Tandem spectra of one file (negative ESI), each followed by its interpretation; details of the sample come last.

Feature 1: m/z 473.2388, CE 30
    [59.0137,1.00] "C2H3O2-"
    [108.3199,0.42]
    [133.0666,0.41] "C9H9O-"
Annotation: Ion formula probably C23H37O10-. A better scan would help confirm this. Estimated probability 0.75. The spectrum may be mixed. tR 27.2 min.

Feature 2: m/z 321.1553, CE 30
    [59.0138,1.00] "C2H3O2-"
    [97.0667,0.35] "C6H9O-"
    [127.9886,0.34]
    [80.9237,0.33]
    [284.2605,0.30]
    [222.9684,0.29]
Annotation: Ion formula probably C14H25O8-. Estimated probability 0.65. tR 27.2 min.

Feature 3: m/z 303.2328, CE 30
    [59.0137,1.00] "C2H3O2-"
    [303.2335,0.44] "C20H31O2- (precursor)"
    [87.0091,0.27]
    [213.8255,0.24]
    [243.1260,0.23]
    [119.9377,0.22]
Annotation: Ion formula probably C20H31O2-. A better scan would help confirm this. Estimated probability 0.88. The spectrum may be mixed. tR 27.2 min.

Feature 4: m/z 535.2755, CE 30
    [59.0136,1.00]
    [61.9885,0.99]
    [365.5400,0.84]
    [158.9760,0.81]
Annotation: Ion formula probably C25H43O12-. Another ion of the same compound would help confirm this. Some main peaks are unassigned, so the spectrum may be mixed. The spectrum may be mixed. tR 27.2 min.

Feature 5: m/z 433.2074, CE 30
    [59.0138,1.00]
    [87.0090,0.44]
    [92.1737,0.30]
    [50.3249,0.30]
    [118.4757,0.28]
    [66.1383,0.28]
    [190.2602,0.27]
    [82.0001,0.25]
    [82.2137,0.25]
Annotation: Ion formula probably C20H33O10-. Some main peaks are unassigned, so the spectrum may be mixed. tR 27.2 min.

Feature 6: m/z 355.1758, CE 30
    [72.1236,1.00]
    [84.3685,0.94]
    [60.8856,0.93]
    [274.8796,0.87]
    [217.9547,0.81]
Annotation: Ion formula probably C18H27O7-. A better scan would help confirm this. Some main peaks are unassigned, so the spectrum may be mixed. The spectrum may be mixed. tR 27.2 min.

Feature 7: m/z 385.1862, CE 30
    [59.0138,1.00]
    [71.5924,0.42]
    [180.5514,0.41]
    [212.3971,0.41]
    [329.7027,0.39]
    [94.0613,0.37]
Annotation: Ion formula probably C19H29O8-. Some main peaks are unassigned, so the spectrum may be mixed. The spectrum may be mixed. tR 27.2 min.

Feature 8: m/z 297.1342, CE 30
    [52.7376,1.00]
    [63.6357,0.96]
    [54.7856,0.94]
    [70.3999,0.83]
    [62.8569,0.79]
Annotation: Ion formula probably C15H21O6-. A better scan would help confirm this. Some main peaks are unassigned, so the spectrum may be mixed. The spectrum may be mixed. tR 27.2 min.

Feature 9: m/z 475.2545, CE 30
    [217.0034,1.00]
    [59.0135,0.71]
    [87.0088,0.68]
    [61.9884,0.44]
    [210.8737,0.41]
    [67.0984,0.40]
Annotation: Ion formula C23H39O10-; adduct and structure open. Another ion of the same compound would help confirm this. Some main peaks are unassigned, so the spectrum may be mixed. The spectrum may be mixed. tR 27.2 min.

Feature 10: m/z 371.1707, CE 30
    [59.0139,1.00] "C2H3O2-"
    [57.0346,0.38] "C3H5O-"
    [138.0712,0.37]
    [174.2750,0.35]
    [60.4376,0.32]
Annotation: Ion formula probably C18H27O8-. Estimated probability 0.87. tR 27.2 min.

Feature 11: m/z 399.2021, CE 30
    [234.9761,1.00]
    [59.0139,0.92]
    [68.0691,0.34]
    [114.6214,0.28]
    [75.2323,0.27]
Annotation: Ion formula probably C20H31O8-. A better scan would help confirm this. Some main peaks are unassigned, so the spectrum may be mixed. The spectrum may be mixed. tR 27.2 min.

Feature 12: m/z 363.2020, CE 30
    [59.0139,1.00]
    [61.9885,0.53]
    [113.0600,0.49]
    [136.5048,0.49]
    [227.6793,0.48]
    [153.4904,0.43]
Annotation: Ion formula C17H31O8-; adduct and structure open. A better scan would help confirm this. Some main peaks are unassigned, so the spectrum may be mixed. The spectrum may be mixed. tR 27.2 min.

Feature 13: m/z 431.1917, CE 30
    [59.0139,1.00] "C2H3O2-"
    [143.0713,0.35] "C7H11O3-"
    [87.0086,0.33] "C3H3O3-"
    [284.8904,0.32]
    [96.1116,0.27]
    [377.3687,0.26]
    [308.8295,0.25]
Annotation: Ion formula probably C20H31O10-. Estimated probability 0.69. The spectrum may be mixed. tR 27.2 min.

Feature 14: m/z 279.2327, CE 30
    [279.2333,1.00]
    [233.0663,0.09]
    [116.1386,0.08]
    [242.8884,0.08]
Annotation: Ion formula C18H31O2-; adduct and structure open. A better scan would help confirm this. tR 27.2 min.

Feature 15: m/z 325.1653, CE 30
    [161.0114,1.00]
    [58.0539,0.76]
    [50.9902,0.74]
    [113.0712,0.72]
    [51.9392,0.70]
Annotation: Ion formula probably C17H25O6-. Another ion of the same compound would help confirm this. Some main peaks are unassigned, so the spectrum may be mixed. The spectrum may be mixed. tR 27.2 min.

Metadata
Acquired on: Thermo Orbitrap ID-X Tribrid
Run type: pooled QC
Method: negative mode lipidomics, C18
Run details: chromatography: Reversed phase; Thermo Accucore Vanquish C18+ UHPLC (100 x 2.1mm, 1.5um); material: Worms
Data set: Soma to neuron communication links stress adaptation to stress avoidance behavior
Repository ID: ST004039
